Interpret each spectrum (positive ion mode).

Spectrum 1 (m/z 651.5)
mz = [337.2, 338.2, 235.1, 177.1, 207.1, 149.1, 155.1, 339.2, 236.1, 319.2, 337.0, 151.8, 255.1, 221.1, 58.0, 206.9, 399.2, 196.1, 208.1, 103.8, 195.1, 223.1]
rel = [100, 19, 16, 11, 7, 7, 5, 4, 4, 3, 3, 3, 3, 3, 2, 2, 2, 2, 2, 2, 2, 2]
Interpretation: Tentative composition C36H68NaO8+. This ion alone may not settle the call. Estimated probability 0.54. Elutes at 6.6 min.

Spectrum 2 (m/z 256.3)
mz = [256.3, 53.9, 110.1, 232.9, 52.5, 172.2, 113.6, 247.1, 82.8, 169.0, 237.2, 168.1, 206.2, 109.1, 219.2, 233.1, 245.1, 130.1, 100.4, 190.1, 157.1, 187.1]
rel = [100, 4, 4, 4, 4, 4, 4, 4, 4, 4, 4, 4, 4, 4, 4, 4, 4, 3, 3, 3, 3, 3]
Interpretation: Tentative composition C16H34NO+. Possibly formed in the source. Elutes at 7.8 min.

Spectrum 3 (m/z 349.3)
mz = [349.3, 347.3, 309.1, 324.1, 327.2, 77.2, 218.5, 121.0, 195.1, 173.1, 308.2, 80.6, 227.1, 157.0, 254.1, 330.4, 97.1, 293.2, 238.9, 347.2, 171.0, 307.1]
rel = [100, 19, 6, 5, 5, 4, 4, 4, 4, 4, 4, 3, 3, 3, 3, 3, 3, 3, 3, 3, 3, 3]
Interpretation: Tentative composition C22H37O3+. This scan alone may not settle the call. Elutes at 8.1 min.

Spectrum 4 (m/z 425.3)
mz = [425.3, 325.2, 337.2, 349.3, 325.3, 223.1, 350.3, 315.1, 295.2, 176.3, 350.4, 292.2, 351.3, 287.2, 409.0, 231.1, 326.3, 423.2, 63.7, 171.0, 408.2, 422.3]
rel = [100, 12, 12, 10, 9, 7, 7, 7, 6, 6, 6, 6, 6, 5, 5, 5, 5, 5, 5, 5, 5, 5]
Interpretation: Tentative composition C22H42NaO6+. This ion alone may not settle the call. Elutes at 8.4 min.

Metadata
Source: Cyanobacteria
Acquired on: maXis
Study design: A library of chromatographic fractions from cyanobacteria collections was profiled by LC-MS/MS for molecular networking and natural product discovery. Runs are plate-well fractions plus DMSO and solvent blanks; no treatment comparison is designed.
Preparation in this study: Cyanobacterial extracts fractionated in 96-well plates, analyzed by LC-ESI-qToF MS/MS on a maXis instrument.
Method: LC-ESI-qToF MS/MS, maXis
Project: Cyanobacteria
